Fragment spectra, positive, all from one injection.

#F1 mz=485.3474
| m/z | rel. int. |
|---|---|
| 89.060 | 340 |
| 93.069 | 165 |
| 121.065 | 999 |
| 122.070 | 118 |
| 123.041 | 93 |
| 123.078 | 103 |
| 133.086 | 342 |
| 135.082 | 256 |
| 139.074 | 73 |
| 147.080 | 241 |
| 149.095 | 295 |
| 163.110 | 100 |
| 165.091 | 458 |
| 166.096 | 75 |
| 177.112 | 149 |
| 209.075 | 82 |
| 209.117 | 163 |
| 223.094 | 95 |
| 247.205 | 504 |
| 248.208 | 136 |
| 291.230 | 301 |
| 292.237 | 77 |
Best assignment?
Main product ions: 247.205 C17H27O+, 165.091 C10H13O2+, 147.080 C10H11O+, 121.065 C8H9O+. Tentatively CCCCCCCCCc1ccc(OCCOCCOCCOCCOCCOCCO)cc1 or a related isomer (C27H48O7, [M+H]+). Likely class: Phenol ethers. Retention 430 s.
Ranked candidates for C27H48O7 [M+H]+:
- CCCCCCCCCc1ccc(OCCOCCOCCOCCOCCOCCO)cc1 (0.44)
- CCCCCCC(C)(C)c1ccc(OCCOCCOCCOCCOCCOCCO)cc1 (0.11)
- CCCCCCCCCc1ccccc1OCCOCCOCCOCCOCCOCCO (0.09)
- CCC(C)CCC(CC)c1ccc(OCCOCCOCCOCCOCCOCCO)cc1 (0.05)
- something else (0.31)

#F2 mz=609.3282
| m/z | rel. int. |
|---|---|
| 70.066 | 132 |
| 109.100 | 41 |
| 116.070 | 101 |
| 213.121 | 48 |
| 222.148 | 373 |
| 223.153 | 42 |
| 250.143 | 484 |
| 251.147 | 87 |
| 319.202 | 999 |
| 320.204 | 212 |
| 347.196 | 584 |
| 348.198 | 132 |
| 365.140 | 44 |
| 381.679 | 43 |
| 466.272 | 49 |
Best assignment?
Small ions: 116.070 C5H10NO2+, 70.066 C4H8N+. Formula: undetermined. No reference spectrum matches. Retention 353 s.

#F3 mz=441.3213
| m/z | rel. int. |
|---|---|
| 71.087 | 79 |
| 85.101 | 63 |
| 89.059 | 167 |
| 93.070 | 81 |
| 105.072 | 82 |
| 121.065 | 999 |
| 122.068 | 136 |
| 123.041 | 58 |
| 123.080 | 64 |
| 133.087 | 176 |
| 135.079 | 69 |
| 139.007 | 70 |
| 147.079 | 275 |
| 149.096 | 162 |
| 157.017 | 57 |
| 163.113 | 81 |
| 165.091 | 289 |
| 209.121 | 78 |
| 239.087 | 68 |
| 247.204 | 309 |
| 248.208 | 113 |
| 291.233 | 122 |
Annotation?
Best ion formula, uncertain: C25H45O6+. This spectrum alone may not be enough to confirm it. Retention 431 s.

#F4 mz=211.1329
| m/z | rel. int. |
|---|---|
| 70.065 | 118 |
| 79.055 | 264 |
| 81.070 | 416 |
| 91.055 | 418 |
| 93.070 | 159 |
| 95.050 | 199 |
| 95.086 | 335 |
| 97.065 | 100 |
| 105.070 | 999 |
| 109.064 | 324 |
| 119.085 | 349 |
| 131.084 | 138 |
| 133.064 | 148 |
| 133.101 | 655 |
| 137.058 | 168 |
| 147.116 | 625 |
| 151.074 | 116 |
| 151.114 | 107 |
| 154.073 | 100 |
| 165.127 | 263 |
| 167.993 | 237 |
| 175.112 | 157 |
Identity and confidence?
Mass differences fit 2 H2O to 175.112, CH2O2 to 165.127, CH2O2 + H2O to 147.116. Small ions: 133.101 C10H13+, 119.085 C9H11+, 109.064 C7H9O+, 105.070 C8H9+, 97.065 C6H9O+, 95.050 C6H7O+, 93.070 C7H9+, 91.055 C7H7+. Formula: undetermined. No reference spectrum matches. Retention 312 s.

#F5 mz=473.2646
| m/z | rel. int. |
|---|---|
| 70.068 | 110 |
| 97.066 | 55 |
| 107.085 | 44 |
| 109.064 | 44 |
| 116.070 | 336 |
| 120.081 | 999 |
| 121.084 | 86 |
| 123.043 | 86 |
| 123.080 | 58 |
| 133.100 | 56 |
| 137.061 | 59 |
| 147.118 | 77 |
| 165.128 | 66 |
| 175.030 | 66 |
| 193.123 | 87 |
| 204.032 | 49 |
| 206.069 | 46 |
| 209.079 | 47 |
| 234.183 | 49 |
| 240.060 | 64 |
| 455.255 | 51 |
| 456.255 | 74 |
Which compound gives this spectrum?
Main product ions: 120.081 C8H10N+, 116.070 C5H10NO2+. C26H37N2O6+; most likely C26H36N2O6 as [M+H]+. No structure assigned. Retention 348 s.

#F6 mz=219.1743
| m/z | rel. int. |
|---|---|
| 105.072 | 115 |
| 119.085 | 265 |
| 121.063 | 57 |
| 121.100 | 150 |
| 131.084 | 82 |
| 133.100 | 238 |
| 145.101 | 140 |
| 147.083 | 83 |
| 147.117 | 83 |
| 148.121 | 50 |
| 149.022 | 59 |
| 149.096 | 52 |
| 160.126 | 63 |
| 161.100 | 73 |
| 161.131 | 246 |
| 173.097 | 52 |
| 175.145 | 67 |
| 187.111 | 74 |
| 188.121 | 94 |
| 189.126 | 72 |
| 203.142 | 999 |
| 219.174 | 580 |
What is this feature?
[M+H-H2O]+ of C15H24O2; best candidate, uncertain: 3,5-Di-tert-butyl-4-hydroxybenzyl alcohol, CC(C)(C)c1cc(CO)cc(C(C)(C)C)c1O. Likely class: Benzene and substituted derivatives. This scan alone may not settle the call. Retention 317 s.
Ranked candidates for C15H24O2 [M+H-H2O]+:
- 3,5-Di-tert-butyl-4-hydroxybenzyl alcohol, CC(C)(C)c1cc(CO)cc(C(C)(C)C)c1O (0.61)
- 2,6-di-tert-butyl-4-methoxyphenol, COc1cc(C(C)(C)C)c(O)c(C(C)(C)C)c1 (0.03)
- something else (0.36)

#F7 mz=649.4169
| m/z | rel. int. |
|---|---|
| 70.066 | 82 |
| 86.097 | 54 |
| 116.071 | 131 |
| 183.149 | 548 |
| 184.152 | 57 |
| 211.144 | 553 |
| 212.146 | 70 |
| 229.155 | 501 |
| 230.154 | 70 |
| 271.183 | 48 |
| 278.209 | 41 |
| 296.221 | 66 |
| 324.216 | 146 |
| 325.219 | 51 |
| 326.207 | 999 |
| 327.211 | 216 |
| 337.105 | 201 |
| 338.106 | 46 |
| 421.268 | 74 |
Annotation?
Small ions: 116.071 C5H10NO2+, 86.097 C5H12N+. Formula: undetermined. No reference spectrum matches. Retention 351 s.

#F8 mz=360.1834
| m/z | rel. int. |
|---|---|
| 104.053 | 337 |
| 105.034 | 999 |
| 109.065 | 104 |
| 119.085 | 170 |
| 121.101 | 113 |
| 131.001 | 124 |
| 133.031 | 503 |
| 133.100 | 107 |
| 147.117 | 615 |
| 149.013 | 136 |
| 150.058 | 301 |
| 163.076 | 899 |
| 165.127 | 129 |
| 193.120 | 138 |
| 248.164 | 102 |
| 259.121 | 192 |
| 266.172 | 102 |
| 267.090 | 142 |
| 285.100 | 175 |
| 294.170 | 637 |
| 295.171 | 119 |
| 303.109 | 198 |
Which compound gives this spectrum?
Fragments: 294.170 C16H24NO4+, 163.076 C10H11O2+, 105.034 C7H5O+. Best ion formula, uncertain: C17H30NO5S+. Retention 313 s.

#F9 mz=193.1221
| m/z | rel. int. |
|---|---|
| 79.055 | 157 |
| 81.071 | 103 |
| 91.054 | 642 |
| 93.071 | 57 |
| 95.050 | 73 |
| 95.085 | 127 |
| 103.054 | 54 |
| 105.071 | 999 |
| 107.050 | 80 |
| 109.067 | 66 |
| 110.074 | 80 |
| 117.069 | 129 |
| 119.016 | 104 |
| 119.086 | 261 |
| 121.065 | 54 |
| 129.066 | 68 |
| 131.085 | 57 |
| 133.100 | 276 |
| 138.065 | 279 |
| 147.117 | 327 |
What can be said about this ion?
Mass differences fit CH2O2 to 147.117, C2H4O2 to 133.100. Ion formula C12H17O2+; adduct and structure open. This scan alone may not settle the call. Retention 312 s.

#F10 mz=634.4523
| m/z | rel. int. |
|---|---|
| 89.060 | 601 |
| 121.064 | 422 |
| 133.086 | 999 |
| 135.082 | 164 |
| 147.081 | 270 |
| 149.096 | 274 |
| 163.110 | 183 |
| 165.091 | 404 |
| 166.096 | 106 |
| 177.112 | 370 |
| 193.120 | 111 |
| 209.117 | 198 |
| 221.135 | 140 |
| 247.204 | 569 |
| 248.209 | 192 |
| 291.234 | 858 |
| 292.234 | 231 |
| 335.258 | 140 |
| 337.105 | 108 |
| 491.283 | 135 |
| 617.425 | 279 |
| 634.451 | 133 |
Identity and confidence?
Mass differences fit NH3 to 617.425. Fragment formulas: 165.091 C10H13O2+, 133.086 C6H13O3+, 121.064 C8H9O+, 89.060 C4H9O2+. [M+NH4]+ of C33H60O10; best candidate, uncertain: Nonoxynol-9, CCCCCCCCCc1ccc(OCCOCCOCCOCCOCCOCCOCCOCCOCCO)cc1. Likely class: Phenol ethers. Retention 431 s.
Ranked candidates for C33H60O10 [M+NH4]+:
- Nonoxynol-9, CCCCCCCCCc1ccc(OCCOCCOCCOCCOCCOCCOCCOCCOCCO)cc1 (0.53)
- CCC(C)CCC(CC)c1ccc(OCCOCCOCCOCCOCCOCCOCCOCCOCCO)cc1 (0.07)
- CCC(C)CC(C)(CC)c1ccc(OCCOCCOCCOCCOCCOCCOCCOCCOCCO)cc1 (0.06)
- CCCCCCC(C)(C)c1ccc(OCCOCCOCCOCCOCCOCCOCCOCCOCCO)cc1 (0.05)
- something else (0.29)

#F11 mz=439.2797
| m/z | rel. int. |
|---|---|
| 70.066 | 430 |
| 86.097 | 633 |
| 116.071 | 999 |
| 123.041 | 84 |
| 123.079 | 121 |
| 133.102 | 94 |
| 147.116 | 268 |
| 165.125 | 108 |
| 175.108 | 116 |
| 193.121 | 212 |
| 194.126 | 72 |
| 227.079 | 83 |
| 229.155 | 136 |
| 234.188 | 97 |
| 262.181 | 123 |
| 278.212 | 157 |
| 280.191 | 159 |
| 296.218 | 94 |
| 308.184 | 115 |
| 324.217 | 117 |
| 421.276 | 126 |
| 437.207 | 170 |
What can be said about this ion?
Fragments: 116.071 C5H10NO2+, 70.066 C4H8N+. Best ion formula, uncertain: C23H39N2O6+. Retention 341 s.
Ranked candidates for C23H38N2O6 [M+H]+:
- CCC(C)C(NC(=O)CC1CCC(=O)C1CCCCCO)C(=O)N1CCCC1C(=O)O (in silico) (0.17)
- something else (0.83)

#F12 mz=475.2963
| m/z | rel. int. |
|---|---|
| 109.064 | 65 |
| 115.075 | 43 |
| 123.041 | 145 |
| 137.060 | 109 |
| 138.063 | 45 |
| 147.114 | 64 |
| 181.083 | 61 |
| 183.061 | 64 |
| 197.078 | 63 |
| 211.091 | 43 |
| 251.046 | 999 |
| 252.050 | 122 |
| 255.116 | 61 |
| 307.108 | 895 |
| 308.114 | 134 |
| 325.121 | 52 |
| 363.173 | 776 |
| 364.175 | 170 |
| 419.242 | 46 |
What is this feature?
Fragments: 307.108 C16H20O4P+, 255.116 C20H15+, 109.064 C7H9O+. C28H44O4P+; most likely C28H43O4P as [M+H]+. No structure assigned. Retention 489 s.

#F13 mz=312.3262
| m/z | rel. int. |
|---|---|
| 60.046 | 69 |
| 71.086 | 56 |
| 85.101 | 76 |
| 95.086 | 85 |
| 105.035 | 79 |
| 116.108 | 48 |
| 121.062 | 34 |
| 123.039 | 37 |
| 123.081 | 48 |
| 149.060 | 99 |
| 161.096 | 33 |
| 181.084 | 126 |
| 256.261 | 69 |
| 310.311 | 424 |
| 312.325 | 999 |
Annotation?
Fragments: 95.086 C7H11+, 85.101 C6H13+, 71.086 C5H11+. Best ion formula, uncertain: C20H42NO+. Retention 538 s.

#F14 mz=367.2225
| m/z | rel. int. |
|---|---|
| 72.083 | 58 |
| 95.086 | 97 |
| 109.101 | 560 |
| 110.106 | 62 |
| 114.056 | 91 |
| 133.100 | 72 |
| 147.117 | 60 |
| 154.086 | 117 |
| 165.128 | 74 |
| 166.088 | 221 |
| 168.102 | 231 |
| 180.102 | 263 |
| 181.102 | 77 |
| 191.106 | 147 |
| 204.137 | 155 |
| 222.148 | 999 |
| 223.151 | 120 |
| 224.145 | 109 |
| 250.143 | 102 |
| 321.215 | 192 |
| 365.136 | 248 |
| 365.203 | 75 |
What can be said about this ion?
Small ions: 154.086 C8H12NO2+, 147.117 C11H15+, 109.101 C8H13+, 95.086 C7H11+. Formula: undetermined. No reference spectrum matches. Retention 340 s.

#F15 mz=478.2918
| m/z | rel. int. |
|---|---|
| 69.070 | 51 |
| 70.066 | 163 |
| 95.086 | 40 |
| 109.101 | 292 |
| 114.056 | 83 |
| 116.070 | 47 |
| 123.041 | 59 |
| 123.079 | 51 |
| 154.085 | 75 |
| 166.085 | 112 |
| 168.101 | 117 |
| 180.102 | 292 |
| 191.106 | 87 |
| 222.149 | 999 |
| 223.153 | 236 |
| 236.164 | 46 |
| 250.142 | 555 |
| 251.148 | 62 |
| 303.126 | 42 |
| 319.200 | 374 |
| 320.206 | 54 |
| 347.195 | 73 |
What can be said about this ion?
Small ions: 109.101 C8H13+, 70.066 C4H8N+, 69.070 C5H9+. Formula: undetermined. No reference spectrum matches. Retention 352 s.

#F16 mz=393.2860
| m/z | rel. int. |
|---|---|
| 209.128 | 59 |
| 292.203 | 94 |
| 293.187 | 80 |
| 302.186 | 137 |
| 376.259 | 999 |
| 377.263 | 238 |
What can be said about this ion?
Mass differences fit NH3 to 376.259. Main product ions: 376.259 C21H34N3O3+, 293.187 C16H25N2O3+, 209.128 C11H17N2O2+. [M+NH4]+ of C21H33N3O3; best candidate, uncertain: CC(C)(C)C(=O)Nc1cc(NC(=O)C(C)(C)C)cc(NC(=O)C(C)(C)C)c1. Likely class: Benzene and substituted derivatives. Retention 335 s.
Ranked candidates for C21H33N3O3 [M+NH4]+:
- CC(C)(C)C(=O)Nc1cc(NC(=O)C(C)(C)C)cc(NC(=O)C(C)(C)C)c1 (0.67)
- N-[3,5-bis(2-methylbutanoylamino)phenyl]-2-methylbutanamide, CCC(C)C(=O)Nc1cc(NC(=O)C(C)CC)cc(NC(=O)C(C)CC)c1 (0.05)
- something else (0.28)

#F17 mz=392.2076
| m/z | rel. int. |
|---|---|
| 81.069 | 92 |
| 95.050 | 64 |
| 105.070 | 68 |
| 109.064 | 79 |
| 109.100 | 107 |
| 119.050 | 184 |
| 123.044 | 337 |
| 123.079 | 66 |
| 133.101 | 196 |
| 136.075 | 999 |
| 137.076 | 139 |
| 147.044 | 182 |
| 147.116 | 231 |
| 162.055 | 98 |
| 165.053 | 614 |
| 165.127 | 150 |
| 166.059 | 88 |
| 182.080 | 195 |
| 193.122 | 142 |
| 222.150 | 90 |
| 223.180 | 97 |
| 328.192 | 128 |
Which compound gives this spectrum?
Mass differences fit CH2O2 + H2O to 328.192. Fragment formulas: 182.080 C9H12NO3+, 147.116 C11H15+, 136.075 C8H10NO+, 133.101 C10H13+, 123.044 C7H7O2+, 119.050 C8H7O+. C21H30NO6+; most likely C21H29NO6 as [M+H]+. No structure assigned. Likely class: Carboxylic acids and derivatives. Retention 301 s.

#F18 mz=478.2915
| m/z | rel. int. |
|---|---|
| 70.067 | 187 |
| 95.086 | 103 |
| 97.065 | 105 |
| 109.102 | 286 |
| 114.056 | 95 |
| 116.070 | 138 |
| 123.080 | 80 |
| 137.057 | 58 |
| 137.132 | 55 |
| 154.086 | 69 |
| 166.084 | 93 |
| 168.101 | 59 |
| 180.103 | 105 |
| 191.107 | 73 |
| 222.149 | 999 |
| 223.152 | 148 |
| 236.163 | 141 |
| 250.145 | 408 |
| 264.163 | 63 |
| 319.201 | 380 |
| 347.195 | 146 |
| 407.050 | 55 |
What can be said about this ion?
Small ions: 154.086 C8H12NO2+, 137.132 C10H17+, 123.080 C8H11O+, 97.065 C6H9O+. Formula: undetermined. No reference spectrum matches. Retention 353 s.

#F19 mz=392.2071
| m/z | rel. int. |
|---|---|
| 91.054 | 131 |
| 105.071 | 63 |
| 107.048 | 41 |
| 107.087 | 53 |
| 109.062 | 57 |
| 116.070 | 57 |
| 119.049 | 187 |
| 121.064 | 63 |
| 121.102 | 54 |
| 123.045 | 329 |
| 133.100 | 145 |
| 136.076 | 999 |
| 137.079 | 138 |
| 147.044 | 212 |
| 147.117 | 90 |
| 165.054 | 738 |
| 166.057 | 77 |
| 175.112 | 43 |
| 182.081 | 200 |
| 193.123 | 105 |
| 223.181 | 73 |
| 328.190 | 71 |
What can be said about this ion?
C21H30NO6+; most likely C21H29NO6 as [M+H]+. No structure assigned. Likely class: Carboxylic acids and derivatives. Retention 297 s.

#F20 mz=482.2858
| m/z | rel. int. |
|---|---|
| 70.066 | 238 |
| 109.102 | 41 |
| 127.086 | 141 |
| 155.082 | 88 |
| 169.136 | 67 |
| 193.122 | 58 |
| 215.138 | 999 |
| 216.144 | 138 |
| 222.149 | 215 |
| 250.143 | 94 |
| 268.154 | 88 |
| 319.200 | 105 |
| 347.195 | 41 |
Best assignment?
Small ions: 155.082 C7H11N2O2+, 127.086 C6H11N2O+. Formula: undetermined. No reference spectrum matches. Retention 299 s.

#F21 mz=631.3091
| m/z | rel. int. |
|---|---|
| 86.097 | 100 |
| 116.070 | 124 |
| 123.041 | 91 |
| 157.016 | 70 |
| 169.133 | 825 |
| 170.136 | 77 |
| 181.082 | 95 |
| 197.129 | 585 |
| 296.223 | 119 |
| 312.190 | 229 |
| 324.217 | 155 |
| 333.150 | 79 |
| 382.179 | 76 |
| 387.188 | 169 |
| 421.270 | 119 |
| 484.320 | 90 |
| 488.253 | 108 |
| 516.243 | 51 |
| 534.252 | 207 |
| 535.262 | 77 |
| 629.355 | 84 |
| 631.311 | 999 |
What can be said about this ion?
Small ions: 116.070 C5H10NO2+, 86.097 C5H12N+. Formula: undetermined. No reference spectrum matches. Retention 356 s.

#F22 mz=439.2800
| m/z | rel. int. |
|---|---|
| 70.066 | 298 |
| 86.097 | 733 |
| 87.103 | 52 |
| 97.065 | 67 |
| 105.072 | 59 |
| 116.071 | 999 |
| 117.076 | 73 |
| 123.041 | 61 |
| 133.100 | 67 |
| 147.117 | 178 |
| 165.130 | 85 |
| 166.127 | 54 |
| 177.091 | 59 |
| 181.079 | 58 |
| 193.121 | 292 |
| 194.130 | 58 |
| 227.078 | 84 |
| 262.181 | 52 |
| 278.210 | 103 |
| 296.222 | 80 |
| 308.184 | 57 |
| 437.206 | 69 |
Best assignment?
Fragment formulas: 278.210 C17H28NO2+, 147.117 C11H15+, 116.071 C5H10NO2+, 86.097 C5H12N+. Best ion formula, uncertain: C23H39N2O6+. Retention 343 s.
Ranked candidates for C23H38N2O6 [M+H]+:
- CCC(C)C(NC(=O)CC1CCC(=O)C1CCCCCO)C(=O)N1CCCC1C(=O)O (in silico) (0.17)
- something else (0.83)

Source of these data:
Organism or sample type: Homo sapiens
Mass spectrometer: maXis
Preparation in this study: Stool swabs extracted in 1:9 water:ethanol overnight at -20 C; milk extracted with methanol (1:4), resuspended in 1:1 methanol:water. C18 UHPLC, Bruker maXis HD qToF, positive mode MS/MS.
Sample: clinical group: preterm infant; method: C18 RP-UHPLC, positive mode, Bruker maXis; material: milk feed
Project: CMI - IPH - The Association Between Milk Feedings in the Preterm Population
Tags: human, preterm infant, breastmilk, fecal, IPH
MassIVE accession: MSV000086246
